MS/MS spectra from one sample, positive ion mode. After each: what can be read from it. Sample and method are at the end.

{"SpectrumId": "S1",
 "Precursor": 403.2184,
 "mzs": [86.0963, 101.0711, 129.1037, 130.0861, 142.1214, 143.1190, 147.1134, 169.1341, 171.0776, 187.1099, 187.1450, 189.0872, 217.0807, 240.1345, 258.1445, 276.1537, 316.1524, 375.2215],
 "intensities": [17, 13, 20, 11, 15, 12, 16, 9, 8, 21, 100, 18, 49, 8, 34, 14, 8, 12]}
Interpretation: By mass alone: 130.0861 C6H12NO2+, 101.0711 C4H9N2O+, 86.0963 C5H12N+. No confident formula. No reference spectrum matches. tR 122 s.

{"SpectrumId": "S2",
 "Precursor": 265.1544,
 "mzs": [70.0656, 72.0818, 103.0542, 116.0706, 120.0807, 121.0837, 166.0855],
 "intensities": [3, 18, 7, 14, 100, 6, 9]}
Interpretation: Likely formula C14H20N2O3 ([M+H]+, ion C14H21N2O3+). Likely class: Carboxylic acids and derivatives. (p = 0.99). tR 123 s.
Possible structures for C14H20N2O3 [M+H]+ (probability): Valylphenylalanine, CC(C)C(N)C(=O)NC(Cc1ccccc1)C(=O)O, p=0.10; other, p=0.90
Peaks: 166.0855 C9H12NO2+ (C5H9NO lost); 120.0807 C8H10N+ (C6H11NO3 lost); 116.0706 C5H10NO2+ (C9H11NO lost); 103.0542 C8H7+ (C6H14N2O3 lost)

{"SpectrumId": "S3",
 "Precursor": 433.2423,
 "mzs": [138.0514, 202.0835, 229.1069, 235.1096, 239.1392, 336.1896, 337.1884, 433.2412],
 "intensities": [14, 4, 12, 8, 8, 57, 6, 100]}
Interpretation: [M+Na]+ of C20H34N4O5; a weak lead is CC(C)C(N)C(=O)NC(C(=O)N1CCCC1C(=O)N1CCCC1C(=O)O)C(C)C or something close to it. Likely class: Polypeptides. (p = 0.64). tR 125 s.
Possible structures for C20H34N4O5 [M+Na]+ (probability): CC(C)C(N)C(=O)NC(C(=O)N1CCCC1C(=O)N1CCCC1C(=O)O)C(C)C, p=0.64; other, p=0.36
Peaks: 433.2412 C20H34N4NaO5+ (precursor); 336.1896 C15H27N3NaO4+ (C5H7NO lost); 239.1392 C12H19N2O3+ (C8H15N2NaO2 lost); 229.1069 C11H17O5+; 202.0835 C10H13NNaO2+

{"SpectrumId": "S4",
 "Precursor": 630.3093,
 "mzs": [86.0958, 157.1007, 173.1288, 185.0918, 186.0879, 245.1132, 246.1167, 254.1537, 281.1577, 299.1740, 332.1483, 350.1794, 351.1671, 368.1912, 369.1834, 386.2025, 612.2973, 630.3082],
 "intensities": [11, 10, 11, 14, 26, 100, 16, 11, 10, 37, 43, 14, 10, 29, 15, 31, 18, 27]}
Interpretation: Mass differences fit H2O to 612.2973. By mass alone: 157.1007 C12H13+, 86.0958 C5H12N+. No confident formula. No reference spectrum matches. tR 130 s.

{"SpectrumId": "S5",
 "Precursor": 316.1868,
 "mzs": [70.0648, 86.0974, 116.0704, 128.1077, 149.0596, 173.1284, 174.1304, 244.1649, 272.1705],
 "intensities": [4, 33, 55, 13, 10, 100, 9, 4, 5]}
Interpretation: Likely formula C14H25N3O5 ([M+H]+, ion C14H26N3O5+). Likely class: Carboxylic acids and derivatives. (p = 0.97). tR 131 s.
Possible structures for C14H25N3O5 [M+H]+ (probability): Ser-Ile-Pro, CCC(C)C(NC(=O)C(N)CO)C(=O)N1CCCC1C(=O)O, p=0.22; Ser-Leu-Pro, CC(C)CC(NC(=O)C(N)CO)C(=O)N1CCCC1C(=O)O, p=0.17; other, p=0.61
Peaks: 244.1649 C11H22N3O3+ (C3H4O2 lost); 173.1284 C8H17N2O2+ (C6H9NO3 lost); 149.0596 C9H9O2+ (C5H17N3O3 lost); 128.1077 C7H14NO+ (C7H12N2O4 lost); 116.0704 C5H10NO2+; 70.0648 C4H8N+

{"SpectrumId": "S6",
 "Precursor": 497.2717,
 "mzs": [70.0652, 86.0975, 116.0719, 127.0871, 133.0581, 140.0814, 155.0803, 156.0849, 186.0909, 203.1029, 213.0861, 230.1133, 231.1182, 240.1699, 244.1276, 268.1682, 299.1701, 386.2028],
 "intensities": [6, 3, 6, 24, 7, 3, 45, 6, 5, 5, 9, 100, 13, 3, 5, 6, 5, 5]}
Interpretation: [M+H]+ of C22H36N6O7; a weak lead is CCC(C)C(NC(=O)C1CCCN1C(=O)CN)C(=O)N1CCCC1C(=O)NC(CC(N)=O)C(=O)O or something close to it. Likely class: Polypeptides. (p = 0.52). tR 136 s.
Possible structures for C22H36N6O7 [M+H]+ (probability): CCC(C)C(NC(=O)C1CCCN1C(=O)CN)C(=O)N1CCCC1C(=O)NC(CC(N)=O)C(=O)O, p=0.30; CC(C)CC(NC(=O)C1CCCN1C(=O)CN)C(=O)N1CCCC1C(=O)NC(CC(N)=O)C(=O)O (in silico), p=0.10; other, p=0.60
Peaks: 386.2028 C16H28N5O6+ (C6H9NO lost); 299.1701 C13H23N4O4+ (C9H14N2O3 lost); 230.1133 C9H16N3O4+; 213.0861 C9H13N2O4+; 186.0909 C12H12NO+; 155.0803 C7H11N2O2+; 127.0871 C6H11N2O+; 70.0652 C4H8N+

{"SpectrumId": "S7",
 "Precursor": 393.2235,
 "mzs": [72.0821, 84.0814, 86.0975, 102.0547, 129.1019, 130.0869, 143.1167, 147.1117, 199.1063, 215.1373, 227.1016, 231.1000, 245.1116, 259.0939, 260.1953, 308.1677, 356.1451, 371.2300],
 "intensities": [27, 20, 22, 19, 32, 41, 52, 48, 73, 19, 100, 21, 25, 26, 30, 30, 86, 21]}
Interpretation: By mass alone: 129.1019 C6H13N2O+, 102.0547 C4H8NO2+. No confident formula. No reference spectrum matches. tR 137 s.

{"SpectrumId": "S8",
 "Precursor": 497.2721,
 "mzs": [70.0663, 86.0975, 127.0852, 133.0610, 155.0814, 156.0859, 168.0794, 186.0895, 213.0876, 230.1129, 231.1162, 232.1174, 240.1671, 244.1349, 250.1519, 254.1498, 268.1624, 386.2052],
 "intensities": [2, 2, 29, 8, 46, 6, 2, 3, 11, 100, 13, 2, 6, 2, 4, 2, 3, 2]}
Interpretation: [M+H]+ of C22H36N6O7; a weak lead is CCC(C)C(NC(=O)C1CCCN1C(=O)CN)C(=O)N1CCCC1C(=O)NC(CC(N)=O)C(=O)O or something close to it. Likely class: Polypeptides. (p = 0.52). tR 138 s.
Possible structures for C22H36N6O7 [M+H]+ (probability): CCC(C)C(NC(=O)C1CCCN1C(=O)CN)C(=O)N1CCCC1C(=O)NC(CC(N)=O)C(=O)O, p=0.30; CC(C)CC(NC(=O)C1CCCN1C(=O)CN)C(=O)N1CCCC1C(=O)NC(CC(N)=O)C(=O)O (in silico), p=0.10; other, p=0.60
Peaks: 240.1671 C7H22N5O4+; 230.1129 C9H16N3O4+; 155.0814 C7H11N2O2+; 133.0610 C4H9N2O3+

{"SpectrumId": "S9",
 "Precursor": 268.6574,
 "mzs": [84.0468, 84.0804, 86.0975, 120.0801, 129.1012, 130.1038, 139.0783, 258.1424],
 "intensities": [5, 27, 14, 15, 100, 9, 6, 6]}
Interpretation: No confident formula. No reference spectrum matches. tR 138 s.

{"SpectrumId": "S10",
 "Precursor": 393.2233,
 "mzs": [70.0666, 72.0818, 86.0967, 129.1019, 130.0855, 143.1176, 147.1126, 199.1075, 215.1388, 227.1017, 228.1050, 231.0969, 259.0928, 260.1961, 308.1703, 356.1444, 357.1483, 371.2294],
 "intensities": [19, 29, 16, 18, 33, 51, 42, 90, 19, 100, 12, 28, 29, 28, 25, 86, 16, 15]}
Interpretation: By mass alone: 147.1126 C6H15N2O2+, 143.1176 C7H15N2O+, 129.1019 C6H13N2O+, 86.0967 C5H12N+. No confident formula. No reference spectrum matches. tR 139 s.

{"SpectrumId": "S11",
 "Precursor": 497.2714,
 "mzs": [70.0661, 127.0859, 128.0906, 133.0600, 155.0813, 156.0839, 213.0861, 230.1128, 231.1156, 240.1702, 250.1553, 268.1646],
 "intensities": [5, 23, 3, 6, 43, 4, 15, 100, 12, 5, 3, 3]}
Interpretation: [M+H]+ of C22H36N6O7; a weak lead is CCC(C)C(NC(=O)C1CCCN1C(=O)CN)C(=O)N1CCCC1C(=O)NC(CC(N)=O)C(=O)O or something close to it. (p = 0.52). tR 140 s.
Possible structures for C22H36N6O7 [M+H]+ (probability): CCC(C)C(NC(=O)C1CCCN1C(=O)CN)C(=O)N1CCCC1C(=O)NC(CC(N)=O)C(=O)O, p=0.30; CC(C)CC(NC(=O)C1CCCN1C(=O)CN)C(=O)N1CCCC1C(=O)NC(CC(N)=O)C(=O)O (in silico), p=0.10; other, p=0.60
Peaks: 240.1702 C12H22N3O2+; 230.1128 C9H16N3O4+; 213.0861 C9H13N2O4+; 155.0813 C7H11N2O2+; 133.0600 C4H9N2O3+; 127.0859 C6H11N2O+

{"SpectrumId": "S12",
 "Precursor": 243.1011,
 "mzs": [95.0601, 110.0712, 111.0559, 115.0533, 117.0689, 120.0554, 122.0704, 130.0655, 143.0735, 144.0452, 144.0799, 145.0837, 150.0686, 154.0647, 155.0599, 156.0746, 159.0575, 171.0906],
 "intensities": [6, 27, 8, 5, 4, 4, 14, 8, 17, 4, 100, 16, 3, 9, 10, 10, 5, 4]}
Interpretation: By mass alone: 110.0712 C5H8N3+, 95.0601 C5H7N2+. No confident formula. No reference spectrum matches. tR 143 s.

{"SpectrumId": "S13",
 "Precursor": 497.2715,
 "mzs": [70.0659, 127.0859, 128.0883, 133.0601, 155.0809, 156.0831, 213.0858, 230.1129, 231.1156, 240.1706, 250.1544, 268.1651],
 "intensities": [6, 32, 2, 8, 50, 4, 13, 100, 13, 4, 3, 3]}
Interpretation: [M+H]+ of C22H36N6O7; a weak lead is CCC(C)C(NC(=O)C1CCCN1C(=O)CN)C(=O)N1CCCC1C(=O)NC(CC(N)=O)C(=O)O or something close to it. Likely class: Polypeptides. (p = 0.52). tR 144 s.
Possible structures for C22H36N6O7 [M+H]+ (probability): CCC(C)C(NC(=O)C1CCCN1C(=O)CN)C(=O)N1CCCC1C(=O)NC(CC(N)=O)C(=O)O, p=0.30; CC(C)CC(NC(=O)C1CCCN1C(=O)CN)C(=O)N1CCCC1C(=O)NC(CC(N)=O)C(=O)O (in silico), p=0.10; other, p=0.60
Peaks: 230.1129 C9H16N3O4+; 213.0858 C9H13N2O4+; 155.0809 C7H11N2O2+; 133.0601 C4H9N2O3+; 127.0859 C6H11N2O+; 70.0659 C4H8N+

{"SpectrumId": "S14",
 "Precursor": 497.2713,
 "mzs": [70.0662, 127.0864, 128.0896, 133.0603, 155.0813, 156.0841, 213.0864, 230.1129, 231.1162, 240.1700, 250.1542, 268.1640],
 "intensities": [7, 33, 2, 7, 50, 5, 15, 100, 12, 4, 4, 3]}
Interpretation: [M+H]+ of C22H36N6O7; a weak lead is CCC(C)C(NC(=O)C1CCCN1C(=O)CN)C(=O)N1CCCC1C(=O)NC(CC(N)=O)C(=O)O or something close to it. Likely class: Polypeptides. (p = 0.52). tR 146 s.
Possible structures for C22H36N6O7 [M+H]+ (probability): CCC(C)C(NC(=O)C1CCCN1C(=O)CN)C(=O)N1CCCC1C(=O)NC(CC(N)=O)C(=O)O, p=0.30; CC(C)CC(NC(=O)C1CCCN1C(=O)CN)C(=O)N1CCCC1C(=O)NC(CC(N)=O)C(=O)O (in silico), p=0.10; other, p=0.60
Peaks: 250.1542 C13H20N3O2+; 240.1700 C12H22N3O2+; 230.1129 C9H16N3O4+; 213.0864 C9H13N2O4+; 155.0813 C7H11N2O2+; 133.0603 C4H9N2O3+; 127.0864 C6H11N2O+

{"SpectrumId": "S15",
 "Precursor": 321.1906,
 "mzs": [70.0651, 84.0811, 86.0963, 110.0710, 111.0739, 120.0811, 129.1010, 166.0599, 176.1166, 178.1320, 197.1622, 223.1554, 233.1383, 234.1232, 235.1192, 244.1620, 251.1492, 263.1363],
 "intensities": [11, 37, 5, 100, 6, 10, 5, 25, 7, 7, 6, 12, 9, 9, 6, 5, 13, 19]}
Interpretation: By mass alone: 120.0811 C8H10N+, 110.0710 C5H8N3+, 86.0963 C5H12N+, 84.0811 C5H10N+, 70.0651 C4H8N+. No confident formula. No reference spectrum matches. tR 160 s.

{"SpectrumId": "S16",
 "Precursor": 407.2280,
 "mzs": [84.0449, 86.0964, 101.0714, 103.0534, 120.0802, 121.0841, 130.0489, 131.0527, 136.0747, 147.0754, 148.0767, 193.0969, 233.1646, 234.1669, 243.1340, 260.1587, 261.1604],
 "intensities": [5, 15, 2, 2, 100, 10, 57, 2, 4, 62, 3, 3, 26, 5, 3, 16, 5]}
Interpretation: [M+H]+ of C20H30N4O5; a weak lead is Phe-Leu-Gln, CC(C)CC(NC(=O)C(N)Cc1ccccc1)C(=O)NC(CCC(N)=O)C(=O)O or something close to it. Likely class: Polypeptides. (p = 0.53). tR 162 s.
Possible structures for C20H30N4O5 [M+H]+ (probability): Phe-Leu-Gln, CC(C)CC(NC(=O)C(N)Cc1ccccc1)C(=O)NC(CCC(N)=O)C(=O)O, p=0.41; Phe-Ile-Gln, CCC(C)C(NC(=O)C(N)Cc1ccccc1)C(=O)NC(CCC(N)=O)C(=O)O, p=0.08; other, p=0.51
Peaks: 233.1646 C14H21N2O+ (C6H10N2O4 lost); 147.0754 C5H11N2O3+; 136.0747 C8H10NO+; 130.0489 C5H8NO3+; 120.0802 C8H10N+; 86.0964 C5H12N+; 84.0449 C4H6NO+

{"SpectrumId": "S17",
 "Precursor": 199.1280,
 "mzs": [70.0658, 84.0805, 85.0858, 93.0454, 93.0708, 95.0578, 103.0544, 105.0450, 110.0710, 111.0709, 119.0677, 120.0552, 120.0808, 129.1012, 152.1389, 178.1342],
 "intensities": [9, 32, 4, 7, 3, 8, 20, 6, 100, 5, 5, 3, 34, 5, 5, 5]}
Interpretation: By mass alone: 110.0710 C5H8N3+, 84.0805 C5H10N+. No confident formula. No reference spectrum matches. tR 163 s.

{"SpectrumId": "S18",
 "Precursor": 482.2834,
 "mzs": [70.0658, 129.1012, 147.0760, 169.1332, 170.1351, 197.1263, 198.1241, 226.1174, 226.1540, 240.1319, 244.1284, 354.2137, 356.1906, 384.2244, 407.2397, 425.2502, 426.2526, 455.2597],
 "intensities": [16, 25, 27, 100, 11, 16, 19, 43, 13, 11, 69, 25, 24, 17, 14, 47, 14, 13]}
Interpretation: By mass alone: 169.1332 C9H17N2O+, 147.0760 C5H11N2O3+. No confident formula. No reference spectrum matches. tR 164 s.

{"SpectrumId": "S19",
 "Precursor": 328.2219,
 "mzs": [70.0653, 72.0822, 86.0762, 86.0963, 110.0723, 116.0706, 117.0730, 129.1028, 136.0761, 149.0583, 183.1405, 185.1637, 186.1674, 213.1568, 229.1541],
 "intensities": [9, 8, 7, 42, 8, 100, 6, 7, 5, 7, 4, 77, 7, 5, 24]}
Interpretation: [M+H]+ of C16H29N3O4; a weak lead is Leu-Val-Pro, CC(C)CC(N)C(=O)NC(C(=O)N1CCCC1C(=O)O)C(C)C or something close to it. Likely class: Carboxylic acids and derivatives. (p = 0.52). tR 166 s.
Possible structures for C16H29N3O4 [M+H]+ (probability): Ile-Val-Pro, CCC(C)C(N)C(=O)NC(C(=O)N1CCCC1C(=O)O)C(C)C, p=0.10; Val-Ile-Pro, CCC(C)C(NC(=O)C(N)C(C)C)C(=O)N1CCCC1C(=O)O, p=0.08; Leu-Val-Pro, CC(C)CC(N)C(=O)NC(C(=O)N1CCCC1C(=O)O)C(C)C, p=0.06; Val-Leu-Pro, CC(C)CC(NC(=O)C(N)C(C)C)C(=O)N1CCCC1C(=O)O, p=0.04; other, p=0.72
Peaks: 229.1541 C11H21N2O3+ (C5H9NO lost); 185.1637 C10H21N2O+ (C6H9NO3 lost); 136.0761 C8H10NO+ (C8H20N2O3 lost); 129.1028 C6H13N2O+ (C10H17NO3 lost); 116.0706 C5H10NO2+; 86.0963 C5H12N+; 70.0653 C4H8N+

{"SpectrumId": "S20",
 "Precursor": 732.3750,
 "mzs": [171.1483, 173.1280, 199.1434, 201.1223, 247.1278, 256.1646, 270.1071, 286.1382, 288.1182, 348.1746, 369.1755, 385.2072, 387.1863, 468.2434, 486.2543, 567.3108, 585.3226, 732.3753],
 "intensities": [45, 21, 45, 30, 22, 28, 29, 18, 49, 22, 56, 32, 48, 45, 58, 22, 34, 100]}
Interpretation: Likely formula C31H53N7O13 ([M+H]+, ion C31H54N7O13+). (p = 0.79). tR 167 s.
Possible structures for C31H53N7O13 [M+H]+ (probability): CC(C)C(N)C(=O)NC(C(=O)NCC(=O)NC(CCC(=O)O)C(=O)NC(C(=O)NC(C(=O)NC(CCC(=O)O)C(=O)O)C(C)C)C(C)O)C(C)C (in silico), p=0.17; other, p=0.83
Peaks: 732.3753 C31H54N7O13+ (precursor); 348.1746 C26H22N+; 288.1182 C11H18N3O6+; 270.1071 C11H16N3O5+; 256.1646 C12H22N3O3+; 247.1278 C10H19N2O5+; 201.1223 C9H17N2O3+; 199.1434 C10H19N2O2+; 173.1280 C8H17N2O2+; 171.1483 C9H19N2O+

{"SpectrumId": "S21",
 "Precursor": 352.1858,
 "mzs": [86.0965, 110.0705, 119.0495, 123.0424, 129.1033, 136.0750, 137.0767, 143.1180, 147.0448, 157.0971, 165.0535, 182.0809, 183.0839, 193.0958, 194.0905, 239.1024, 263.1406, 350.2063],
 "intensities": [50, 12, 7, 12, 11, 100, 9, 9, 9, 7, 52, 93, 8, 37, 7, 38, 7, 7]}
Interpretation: [M+H]+ of C17H25N3O5; a weak lead is Leu-Gly-Tyr, CC(C)CC(N)C(=O)NCC(=O)NC(Cc1ccc(O)cc1)C(=O)O or something close to it. Likely class: Polypeptides. (p = 0.50). tR 167 s.
Possible structures for C17H25N3O5 [M+H]+ (probability): Leu-Gly-Tyr, CC(C)CC(N)C(=O)NCC(=O)NC(Cc1ccc(O)cc1)C(=O)O, p=0.50; Ile-Gly-Tyr, CCC(C)C(N)C(=O)NCC(=O)NC(Cc1ccc(O)cc1)C(=O)O, p=0.07; Gly-Leu-Tyr, CC(C)CC(NC(=O)CN)C(=O)NC(Cc1ccc(O)cc1)C(=O)O, p=0.04; other, p=0.39
Peaks: 239.1024 C11H15N2O4+ (C6H11NO lost); 193.0958 C10H13N2O2+ (C7H13NO3 lost); 182.0809 C9H12NO3+ (C8H14N2O2 lost); 165.0535 C9H9O3+ (C8H17N3O2 lost); 157.0971 C7H13N2O2+ (C10H13NO3 lost); 143.1180 C7H15N2O+; 136.0750 C8H10NO+; 123.0424 C5H5N3O+•; 119.0495 C8H7O+; 110.0705 C5H8N3+; 86.0965 C5H12N+

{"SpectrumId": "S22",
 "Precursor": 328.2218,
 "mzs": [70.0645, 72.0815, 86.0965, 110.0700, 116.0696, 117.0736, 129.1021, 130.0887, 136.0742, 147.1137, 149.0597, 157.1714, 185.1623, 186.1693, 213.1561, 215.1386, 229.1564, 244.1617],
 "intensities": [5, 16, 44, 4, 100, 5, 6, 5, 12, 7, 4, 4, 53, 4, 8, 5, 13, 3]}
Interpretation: Best ion formula, uncertain: C16H30N3O4+. This scan alone may not settle the call. (p = 0.71). tR 168 s.
Possible structures for C16H29N3O4 [M+H]+ (probability): Leu-Val-Pro, CC(C)CC(N)C(=O)NC(C(=O)N1CCCC1C(=O)O)C(C)C, p=0.09; Ile-Val-Pro, CCC(C)C(N)C(=O)NC(C(=O)N1CCCC1C(=O)O)C(C)C, p=0.07; Val-Ile-Pro, CCC(C)C(NC(=O)C(N)C(C)C)C(=O)N1CCCC1C(=O)O, p=0.05; Val-Leu-Pro, CC(C)CC(NC(=O)C(N)C(C)C)C(=O)N1CCCC1C(=O)O, p=0.04; other, p=0.75
Peaks: 229.1564 C14H19N3+•; 215.1386 C10H19N2O3+ (C6H11NO lost); 129.1021 C6H13N2O+ (C10H17NO3 lost); 116.0696 C5H10NO2+; 86.0965 C5H12N+; 72.0815 C4H10N+; 70.0645 C4H8N+

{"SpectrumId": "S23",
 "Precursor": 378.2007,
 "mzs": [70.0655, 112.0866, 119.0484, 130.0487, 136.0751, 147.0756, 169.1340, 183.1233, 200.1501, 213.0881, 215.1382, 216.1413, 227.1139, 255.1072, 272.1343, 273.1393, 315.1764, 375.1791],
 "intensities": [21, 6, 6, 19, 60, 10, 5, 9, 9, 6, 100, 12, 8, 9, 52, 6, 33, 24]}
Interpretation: [M+H]+ of C19H27N3O5; a weak lead is Tyr-Pro-Val, CC(C)C(NC(=O)C1CCCN1C(=O)C(N)Cc1ccc(O)cc1)C(=O)O or something close to it. Likely class: Carboxylic acids and derivatives. (p = 0.59). tR 170 s.
Possible structures for C19H27N3O5 [M+H]+ (probability): Tyr-Pro-Val, CC(C)C(NC(=O)C1CCCN1C(=O)C(N)Cc1ccc(O)cc1)C(=O)O, p=0.59; other, p=0.41
Peaks: 215.1382 C10H19N2O3+ (C9H9NO2 lost); 169.1340 C9H17N2O+; 147.0756 C5H11N2O3+; 136.0751 C8H10NO+; 130.0487 C5H8NO3+; 119.0484 C8H7O+; 112.0866 C5H10N3+; 70.0655 C4H8N+

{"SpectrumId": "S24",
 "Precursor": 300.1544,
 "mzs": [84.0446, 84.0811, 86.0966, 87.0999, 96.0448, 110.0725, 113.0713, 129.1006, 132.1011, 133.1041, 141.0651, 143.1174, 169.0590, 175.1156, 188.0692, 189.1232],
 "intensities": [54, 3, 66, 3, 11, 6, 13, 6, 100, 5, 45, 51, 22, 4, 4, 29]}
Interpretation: Likely formula C13H21N3O5 ([M+H]+, ion C13H22N3O5+). (p = 0.87). tR 171 s.
Possible structures for C13H21N3O5 [M+H]+ (probability): CC(C)CC(NC(=O)CNC(=O)C1CCC(=O)N1)C(=O)O (in silico), p=0.15; other, p=0.85
Peaks: 189.1232 C8H17N2O3+ (C5H5NO2 lost); 143.1174 C7H15N2O+ (C6H7NO4 lost); 141.0651 C6H9N2O2+ (C7H13NO3 lost); 132.1011 C6H14NO2+ (C7H8N2O3 lost); 113.0713 C5H9N2O+ (C8H13NO4 lost); 96.0448 C5H6NO+; 86.0966 C5H12N+; 84.0446 C4H6NO+

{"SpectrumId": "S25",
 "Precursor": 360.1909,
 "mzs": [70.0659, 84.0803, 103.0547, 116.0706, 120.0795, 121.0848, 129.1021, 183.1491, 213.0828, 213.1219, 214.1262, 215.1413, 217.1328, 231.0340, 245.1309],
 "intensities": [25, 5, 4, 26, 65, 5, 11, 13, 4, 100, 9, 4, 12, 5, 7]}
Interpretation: Best ion formula, uncertain: C19H26N3O4+. This scan alone may not settle the call. tR 171 s.

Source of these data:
Source given for the study: food fermentation metagenome
Mass spectrometer: maXis
Preparation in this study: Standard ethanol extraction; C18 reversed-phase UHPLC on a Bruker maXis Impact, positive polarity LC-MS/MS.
Study design: Untargeted metabolomics of a wide range of commercial cheeses from the Global FoodOmics project, extracted with ethanol. The design compares cheese types and styles, with blanks and standards as controls.
Food category: Cheese_goat_semi_hard_or_soft
Method: C18 RP-UHPLC, positive, maXis Impact
Extract: ethanol
Material: natural cheese
Data set: GFOP - Food - Plate7 cheese
Keywords: Global FoodOmics Food cheese untargeted
